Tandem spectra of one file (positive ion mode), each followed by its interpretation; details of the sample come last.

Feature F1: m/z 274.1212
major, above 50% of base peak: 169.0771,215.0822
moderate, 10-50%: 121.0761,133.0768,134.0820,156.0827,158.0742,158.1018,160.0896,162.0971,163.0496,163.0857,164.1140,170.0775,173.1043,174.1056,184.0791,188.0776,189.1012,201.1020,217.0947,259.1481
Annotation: No confident formula. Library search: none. RT = 3.8 min

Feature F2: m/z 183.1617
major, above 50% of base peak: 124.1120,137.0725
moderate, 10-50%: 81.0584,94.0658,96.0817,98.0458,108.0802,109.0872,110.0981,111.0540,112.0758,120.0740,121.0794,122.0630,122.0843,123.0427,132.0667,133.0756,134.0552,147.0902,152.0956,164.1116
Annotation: Small ions: 124.1120 C8H14N+, 108.0802 C7H10N+, 96.0817 C6H10N+, 94.0658 C6H8N+. No confident formula. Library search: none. RT = 3.8 min

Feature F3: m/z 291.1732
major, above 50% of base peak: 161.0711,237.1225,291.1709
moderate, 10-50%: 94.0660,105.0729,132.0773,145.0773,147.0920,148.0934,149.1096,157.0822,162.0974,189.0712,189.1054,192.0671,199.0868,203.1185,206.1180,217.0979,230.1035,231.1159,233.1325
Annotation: Small ions: 94.0660 C6H8N+. No confident formula. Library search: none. RT = 4.0 min

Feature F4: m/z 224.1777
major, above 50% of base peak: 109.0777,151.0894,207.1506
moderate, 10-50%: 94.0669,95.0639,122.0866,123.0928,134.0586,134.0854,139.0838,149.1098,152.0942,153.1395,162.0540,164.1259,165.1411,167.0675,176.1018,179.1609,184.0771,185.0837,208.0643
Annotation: Losses from the precursor: NH3 to 207.1506. Small ions: 153.1395 C9H17N2+, 123.0928 C7H11N2+. No confident formula. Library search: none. RT = 4.0 min

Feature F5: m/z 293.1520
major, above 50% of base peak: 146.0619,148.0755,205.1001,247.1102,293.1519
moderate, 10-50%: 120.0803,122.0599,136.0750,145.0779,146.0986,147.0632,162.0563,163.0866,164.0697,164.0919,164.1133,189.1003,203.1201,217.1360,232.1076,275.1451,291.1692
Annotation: Losses from the precursor: C2H6O to 247.1102. Small ions: 120.0803 C8H10N+. No confident formula. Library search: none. RT = 4.1 min

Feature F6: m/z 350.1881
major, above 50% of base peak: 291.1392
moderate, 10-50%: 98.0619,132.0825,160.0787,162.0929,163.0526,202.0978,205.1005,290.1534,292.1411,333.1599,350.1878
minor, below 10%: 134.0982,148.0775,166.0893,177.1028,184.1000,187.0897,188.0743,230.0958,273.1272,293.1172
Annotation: Losses from the precursor: NH3 to 333.1599. No confident formula. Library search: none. RT = 4.2 min

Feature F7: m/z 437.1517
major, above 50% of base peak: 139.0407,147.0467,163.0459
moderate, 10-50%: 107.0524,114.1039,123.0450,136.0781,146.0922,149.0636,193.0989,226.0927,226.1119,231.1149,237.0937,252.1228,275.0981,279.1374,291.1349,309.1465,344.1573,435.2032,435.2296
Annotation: Losses from the precursor: C6H10O5 to 275.0981. Small ions: 123.0450 C7H7O2+. No confident formula. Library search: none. RT = 4.3 min

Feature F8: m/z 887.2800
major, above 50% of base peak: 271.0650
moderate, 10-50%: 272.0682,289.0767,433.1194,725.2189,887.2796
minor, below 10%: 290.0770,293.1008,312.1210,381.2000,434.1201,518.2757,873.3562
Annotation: Likely formula C39H50O23 ([M+H]+, ion C39H51O23+). Likely class: Flavonoids. Confidence 0.81. RT = 4.5 min.
Assigned peaks: 887.2796 = C39H51O23+ precursor; 293.1008 = C15H17O6+; 289.0767 = C8H17O11+; 271.0650 = C8H15O10+

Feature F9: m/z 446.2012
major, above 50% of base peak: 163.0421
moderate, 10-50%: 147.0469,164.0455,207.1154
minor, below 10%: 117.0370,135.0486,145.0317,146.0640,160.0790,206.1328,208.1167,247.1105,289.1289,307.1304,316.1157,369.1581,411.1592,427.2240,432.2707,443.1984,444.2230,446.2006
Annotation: Tentative formulas, best first: C24H32NO5S+ (80% of fragment height). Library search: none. RT = 4.7 min

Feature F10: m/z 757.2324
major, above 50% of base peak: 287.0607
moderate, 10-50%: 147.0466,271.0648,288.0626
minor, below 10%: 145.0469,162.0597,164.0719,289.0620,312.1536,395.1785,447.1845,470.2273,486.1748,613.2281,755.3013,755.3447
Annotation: Tentative composition C37H41O17+. Confidence 0.57. RT = 4.8 min.
Assigned peaks: 613.2281 = C32H37O12+ (loss of C5H4O5); 447.1845 = C20H31O11+; 395.1785 = C31H23+; 287.0607 = C8H15O11+; 271.0648 = C8H15O10+

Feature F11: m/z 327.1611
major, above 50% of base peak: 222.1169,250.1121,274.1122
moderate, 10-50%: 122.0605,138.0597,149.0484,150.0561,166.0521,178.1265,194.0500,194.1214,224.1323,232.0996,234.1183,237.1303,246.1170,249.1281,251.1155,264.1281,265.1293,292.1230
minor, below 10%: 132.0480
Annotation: Losses from the precursor: H2O + NH3 to 292.1230. No confident formula. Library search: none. RT = 4.8 min

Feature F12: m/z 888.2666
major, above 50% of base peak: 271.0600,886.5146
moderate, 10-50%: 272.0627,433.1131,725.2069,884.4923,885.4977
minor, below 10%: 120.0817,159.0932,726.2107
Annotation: Composition C42H47O21+; not identified further. The selected precursor is its M+1 isotope peak. RT = 5.4 min

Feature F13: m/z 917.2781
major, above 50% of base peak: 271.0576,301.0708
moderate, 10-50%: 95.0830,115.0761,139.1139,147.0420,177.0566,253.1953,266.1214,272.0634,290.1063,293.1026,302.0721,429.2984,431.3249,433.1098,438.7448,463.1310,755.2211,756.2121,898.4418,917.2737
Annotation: Tentative composition C43H49O22+. A better scan would help confirm this. RT = 5.6 min

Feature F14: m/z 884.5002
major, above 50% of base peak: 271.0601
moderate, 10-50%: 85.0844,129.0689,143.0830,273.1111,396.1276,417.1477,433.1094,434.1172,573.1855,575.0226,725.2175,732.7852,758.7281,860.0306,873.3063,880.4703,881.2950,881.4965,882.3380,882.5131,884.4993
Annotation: Tentative composition C45H74NO16+. RT = 6.1 min

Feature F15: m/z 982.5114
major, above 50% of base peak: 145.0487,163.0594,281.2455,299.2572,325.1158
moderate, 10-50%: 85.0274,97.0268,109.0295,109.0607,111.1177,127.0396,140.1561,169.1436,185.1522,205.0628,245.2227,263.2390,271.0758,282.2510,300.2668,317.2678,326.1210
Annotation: Small ions: 127.0396 C6H7O3+, 111.1177 C8H15+, 109.0295 C6H5O2+. No confident formula. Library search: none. RT = 6.3 min

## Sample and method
Source: Solanum tuberosum
Instrument: maXis Impact
Method: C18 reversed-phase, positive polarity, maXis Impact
Strain: All Red
Material: potato tuber
Treatment: Chips
Flesh color: Red
Title: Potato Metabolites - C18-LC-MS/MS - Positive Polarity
